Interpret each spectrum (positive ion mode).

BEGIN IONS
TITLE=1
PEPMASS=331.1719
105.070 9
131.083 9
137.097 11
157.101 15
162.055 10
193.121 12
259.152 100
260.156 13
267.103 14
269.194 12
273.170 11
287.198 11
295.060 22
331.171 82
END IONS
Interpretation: Small ions: 157.101 C12H13+, 137.097 C9H13O+, 105.070 C8H9+. RT 3.5 min.

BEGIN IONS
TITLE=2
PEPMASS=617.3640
86.096 9 C5H12N+
120.082 8
147.076 17 C5H11N2O3+
180.100 7
227.102 12 C10H15N2O4+
233.164 21 C14H21N2O+
244.129 100 C10H18N3O4+
245.133 11
261.160 15 C15H21N2O2+
311.147 7
357.212 8 C16H29N4O5+
477.987 9
540.005 20
558.013 16
END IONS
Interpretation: C31H49N6O7+; most likely C31H48N6O7 as [M+H]+. No structure assigned. RT 3.6 min.

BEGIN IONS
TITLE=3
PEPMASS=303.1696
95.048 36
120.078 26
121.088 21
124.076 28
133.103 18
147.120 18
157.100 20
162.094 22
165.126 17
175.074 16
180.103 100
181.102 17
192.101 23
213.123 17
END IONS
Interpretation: Best ion formula, uncertain: C17H23N2O3+. RT 3.6 min.

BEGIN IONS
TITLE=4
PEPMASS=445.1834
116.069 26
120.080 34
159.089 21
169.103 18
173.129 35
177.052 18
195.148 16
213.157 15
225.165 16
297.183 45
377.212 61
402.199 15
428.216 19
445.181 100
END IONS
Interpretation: Small ions: 120.080 C8H10N+, 116.069 C5H10NO2+. RT 3.6 min.

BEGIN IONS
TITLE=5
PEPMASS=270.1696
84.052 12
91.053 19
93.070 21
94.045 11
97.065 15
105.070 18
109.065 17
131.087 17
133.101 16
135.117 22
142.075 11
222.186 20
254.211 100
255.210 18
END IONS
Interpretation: Best ion formula, uncertain: C14H24NO4+. RT 3.6 min.

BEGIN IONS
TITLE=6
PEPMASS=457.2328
107.048 31 C7H7O+
126.091 25 C7H12NO+
131.116 5
143.117 9 C7H15N2O+
144.101 22 C7H14NO2+
180.101 18 C10H14NO2+
206.117 100 C12H16NO2+
207.119 9
215.142 4 C15H19O+
291.170 11 C16H23N2O3+
292.153 20 C16H22NO4+
293.157 4
309.180 46 C16H25N2O4+
310.186 4
END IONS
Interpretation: Best ion formula, uncertain: C25H33N2O6+. RT 3.7 min.
Possible structures for C25H32N2O6 [M+H]+ (probability): O=C(O)CCCN(CCCNC(=O)CCc1ccc(O)cc1)C(=O)CCc1ccc(O)cc1 (in silico): 12% | not listed: 88%

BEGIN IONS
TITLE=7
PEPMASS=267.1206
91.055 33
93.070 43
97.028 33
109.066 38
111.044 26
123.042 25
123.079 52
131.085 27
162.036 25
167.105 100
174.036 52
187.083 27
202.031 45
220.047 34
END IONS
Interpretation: Small ions: 93.070 C7H9+. RT 3.7 min.

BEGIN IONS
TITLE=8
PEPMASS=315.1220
107.049 100 C7H7O+
115.056 17
123.043 30 C7H7O2+
133.063 30
143.085 18 C11H11+
145.065 28 C10H9O+
148.074 19
149.060 73 C9H9O2+
150.062 31
159.120 18
161.059 51 C10H9O2+
225.167 19
264.077 21
279.099 21 C18H15O3+
END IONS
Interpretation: C18H19O5+; most likely C18H18O5 as [M+H]+. No structure assigned. RT 3.8 min.
Possible structures for C18H18O5 [M+H]+ (probability): 4'-Hydroxyenterolactone, O=C1OCC(Cc2ccc(O)c(O)c2)C1Cc1cccc(O)c1: 19% | 2'-Hydroxyenterolactone, O=C1OCC(Cc2cccc(O)c2O)C1Cc1cccc(O)c1: 7% | 7-Hydroxyenterolactone, O=C1OCC(Cc2cccc(O)c2)C1C(O)c1cccc(O)c1: 6% | O=C1OCC(C(O)c2cccc(O)c2)C1Cc1cccc(O)c1: 6% | 6'-Hydroxyenterolactone, O=C1OCC(Cc2cc(O)ccc2O)C1Cc1cccc(O)c1: 4% | not listed: 58%

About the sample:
Organism or sample type: Mus musculus
Acquired on: maXis
Material: feces
Method: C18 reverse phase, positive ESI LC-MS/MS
Treatment: drinking water only (control)
Treatment stage: Post-treatment
Time: day after treatment: d17
